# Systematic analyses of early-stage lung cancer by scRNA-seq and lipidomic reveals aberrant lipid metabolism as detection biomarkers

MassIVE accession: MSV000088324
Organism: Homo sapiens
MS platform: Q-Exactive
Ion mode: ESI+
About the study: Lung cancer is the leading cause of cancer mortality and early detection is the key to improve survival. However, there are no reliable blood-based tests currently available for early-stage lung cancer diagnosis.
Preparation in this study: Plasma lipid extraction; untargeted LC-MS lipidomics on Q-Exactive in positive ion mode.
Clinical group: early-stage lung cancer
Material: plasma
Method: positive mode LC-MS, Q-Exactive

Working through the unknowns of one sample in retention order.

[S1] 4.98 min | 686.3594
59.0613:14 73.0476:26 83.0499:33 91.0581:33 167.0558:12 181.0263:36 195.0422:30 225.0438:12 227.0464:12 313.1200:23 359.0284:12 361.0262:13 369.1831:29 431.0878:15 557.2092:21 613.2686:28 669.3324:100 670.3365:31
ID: Best ion formula, uncertain: C34H58NO9P2+. A better scan would help confirm this. Estimated probability 0.72.
Peaks: m/z 669.3324 C34H55O9P2+ (loss of NH3); m/z 613.2686 C30H47O9P2+ (loss of C4H11N); m/z 557.2092 C26H39O9P2+; m/z 369.1831 C19H30O5P+; m/z 313.1200 C15H22O5P+; m/z 227.0464 C10H12O4P+; m/z 225.0438 C7H15O4P2+; m/z 195.0422 C6H12O5P+; m/z 181.0263 C5H10O5P+; m/z 167.0558 C5H11O6+; m/z 83.0499 C5H7O+

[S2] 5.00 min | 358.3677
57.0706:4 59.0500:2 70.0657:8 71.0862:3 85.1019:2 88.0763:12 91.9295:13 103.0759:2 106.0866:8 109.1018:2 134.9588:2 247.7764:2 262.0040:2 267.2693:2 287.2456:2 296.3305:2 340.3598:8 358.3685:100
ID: Composition C22H48NO2+; not identified further. Estimated probability 0.98.
Peaks: m/z 358.3685 precursor; m/z 340.3598 C22H46NO+ (loss of H2O); m/z 296.3305 C20H42N+ (loss of C2H6O2); m/z 109.1018 C8H13+; m/z 106.0866 C4H12NO2+; m/z 103.0759 C5H11O2+; m/z 88.0763 C4H10NO+; m/z 85.1019 C6H13+; m/z 71.0862 C5H11+; m/z 70.0657 C4H8N+; m/z 59.0500 C3H7O+; m/z 57.0706 C4H9+

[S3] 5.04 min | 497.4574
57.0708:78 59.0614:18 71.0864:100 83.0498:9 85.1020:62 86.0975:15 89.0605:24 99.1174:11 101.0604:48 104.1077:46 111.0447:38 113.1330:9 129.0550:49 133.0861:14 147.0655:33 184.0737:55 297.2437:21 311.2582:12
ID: By mass alone: 113.1330 C8H17+, 104.1077 C5H14NO+, 99.1174 C7H15+, 89.0605 C4H9O2+, 86.0975 C5H12N+, 85.1020 C6H13+, 71.0864 C5H11+, 59.0614 C2H7N2+, 57.0708 C4H9+. Often a marker: 104.1077 (choline), 89.0605 (polyethylene glycol unit); isomers are possible.
